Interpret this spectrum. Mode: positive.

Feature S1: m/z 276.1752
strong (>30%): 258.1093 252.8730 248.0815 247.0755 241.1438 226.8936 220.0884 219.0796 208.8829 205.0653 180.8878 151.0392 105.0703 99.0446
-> Ion formula probably C20H22N+. The call may need more than this one scan. Some main peaks are unassigned, so the spectrum may be mixed. Retention 3.5 min.

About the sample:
Source given for the study: chemicals
Mass spectrometer: Q Exactive Plus
Preparation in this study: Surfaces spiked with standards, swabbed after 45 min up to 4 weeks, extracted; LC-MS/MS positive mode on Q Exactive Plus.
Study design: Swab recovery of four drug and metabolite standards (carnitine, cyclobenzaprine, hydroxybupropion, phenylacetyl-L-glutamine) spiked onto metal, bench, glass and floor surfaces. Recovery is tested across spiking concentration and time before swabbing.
Material: hydroxybupropion
Time: 20160 min
Setting: Metal surface
Dose: 0.00005 uM
Data set: Swabbing Project Massive Documents data
Keywords: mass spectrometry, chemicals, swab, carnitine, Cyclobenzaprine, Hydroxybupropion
